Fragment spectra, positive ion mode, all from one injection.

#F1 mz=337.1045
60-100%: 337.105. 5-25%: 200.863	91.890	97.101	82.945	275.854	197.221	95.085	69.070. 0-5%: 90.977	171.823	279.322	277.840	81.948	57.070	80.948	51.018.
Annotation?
The ion is C18H18NaO5+. This ion alone may not settle the call. It comes off at 8.3 min.

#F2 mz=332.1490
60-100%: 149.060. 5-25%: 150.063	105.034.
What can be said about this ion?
Likely Diethylene glycol dibenzoate, O=C(OCCOCCOC(=O)c1ccccc1)c1ccccc1 or a close isomer (C18H18O5, [M+NH4]+). Class: Benzene and substituted derivatives. It comes off at 9.7 min.
Structure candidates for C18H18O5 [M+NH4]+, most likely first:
- Diethylene glycol dibenzoate, O=C(OCCOCCOC(=O)c1ccccc1)c1ccccc1 0.49
- none of these 0.51
Assigned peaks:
- m/z 105.034 C7H5O+
- m/z 149.060 C9H9O2+ loss of C9H13NO3

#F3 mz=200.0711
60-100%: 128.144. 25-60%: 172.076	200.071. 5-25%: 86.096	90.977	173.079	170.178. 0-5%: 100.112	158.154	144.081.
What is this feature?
Neutral losses: CO to 172.076. It comes off at 8.3 min.

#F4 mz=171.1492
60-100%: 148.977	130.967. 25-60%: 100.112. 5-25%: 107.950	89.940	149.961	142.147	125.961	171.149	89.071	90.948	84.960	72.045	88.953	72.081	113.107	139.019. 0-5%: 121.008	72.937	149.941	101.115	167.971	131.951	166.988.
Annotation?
C9H19N2O+; most likely C9H18N2O as [M+H]+. No structure assigned. Much of the strong signal is not assigned to this ion. It comes off at 9.2 min.

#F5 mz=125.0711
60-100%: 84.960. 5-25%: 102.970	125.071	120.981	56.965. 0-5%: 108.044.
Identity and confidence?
Ion formula probably C6H9N2O+. The call may need more than this one scan. Much of the strong signal is not assigned to this ion. It comes off at 8.9 min.

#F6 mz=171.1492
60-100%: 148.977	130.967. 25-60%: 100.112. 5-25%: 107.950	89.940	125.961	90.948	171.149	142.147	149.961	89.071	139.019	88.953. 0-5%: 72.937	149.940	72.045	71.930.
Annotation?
C9H19N2O+; most likely C9H18N2O as [M+H]+. No structure assigned. Much of the strong signal is not assigned to this ion. It comes off at 8.8 min.

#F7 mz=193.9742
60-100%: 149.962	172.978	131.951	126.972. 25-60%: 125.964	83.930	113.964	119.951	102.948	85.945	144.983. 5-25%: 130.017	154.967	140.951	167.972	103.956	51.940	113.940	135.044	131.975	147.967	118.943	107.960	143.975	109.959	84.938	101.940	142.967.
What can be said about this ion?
Likely inorganic or metal-containing ion. It comes off at 8.5 min.

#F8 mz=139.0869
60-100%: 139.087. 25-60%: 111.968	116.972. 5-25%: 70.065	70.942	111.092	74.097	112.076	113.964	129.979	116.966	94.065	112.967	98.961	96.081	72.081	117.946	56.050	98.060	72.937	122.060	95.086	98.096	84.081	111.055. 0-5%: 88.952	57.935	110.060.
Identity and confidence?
Ion formula probably C7H11N2O+. The call may need more than this one scan. It comes off at 8.9 min.

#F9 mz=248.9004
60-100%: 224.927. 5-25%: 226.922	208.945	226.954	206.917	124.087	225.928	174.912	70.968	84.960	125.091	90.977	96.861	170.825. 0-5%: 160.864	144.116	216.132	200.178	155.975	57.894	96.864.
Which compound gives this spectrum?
Likely inorganic or metal-containing ion. It comes off at 8.5 min.

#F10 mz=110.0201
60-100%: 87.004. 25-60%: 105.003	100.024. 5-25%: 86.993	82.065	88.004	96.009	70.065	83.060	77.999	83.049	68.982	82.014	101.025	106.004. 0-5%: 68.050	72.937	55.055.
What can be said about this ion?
Probably not a sample metabolite as such: magnesium adduct ion, MgC2H4N3O+. It comes off at 9.8 min.

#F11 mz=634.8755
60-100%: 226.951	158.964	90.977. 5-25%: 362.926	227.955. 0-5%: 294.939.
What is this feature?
Likely inorganic or metal-containing ion. It comes off at 8.3 min.

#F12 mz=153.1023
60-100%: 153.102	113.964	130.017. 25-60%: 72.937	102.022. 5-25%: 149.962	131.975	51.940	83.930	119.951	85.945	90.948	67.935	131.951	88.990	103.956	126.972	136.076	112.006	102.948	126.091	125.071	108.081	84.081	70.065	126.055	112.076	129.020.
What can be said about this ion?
Neutral losses: NH3 to 136.076, HCN to 126.091, C2H4 to 125.071, CH3NO to 108.081. Low-mass fragments fit 136.076 C8H10NO+, 126.091 C7H12NO+, 125.071 C6H9N2O+, 112.076 C6H10NO+, 108.081 C7H10N+, 84.081 C5H10N+, 70.065 C4H8N+. It comes off at 8.9 min.

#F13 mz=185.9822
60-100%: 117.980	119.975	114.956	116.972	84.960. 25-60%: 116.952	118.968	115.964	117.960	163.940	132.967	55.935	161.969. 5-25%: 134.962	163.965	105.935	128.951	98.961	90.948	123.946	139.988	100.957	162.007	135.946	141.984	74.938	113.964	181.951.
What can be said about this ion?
Likely inorganic or metal-containing ion. It comes off at 8.4 min.

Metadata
Source: Homo sapiens
Instrument: Q Exactive
Study design: Pilot test of skin swab samples from people analysed by untargeted LC-MS/MS.
Preparation in this study: Swab extracts dissolved in methanol:water (50:50); 5 ul injection; Q Exactive Thermo mass spectrometer, LC-MS/MS.
Run details: extract: methanol:water (50:50); method: Q Exactive, LC-MS/MS; material: skin swab
Data set: CMI Loreal pilot swab samples test
Keywords: skin
Accession: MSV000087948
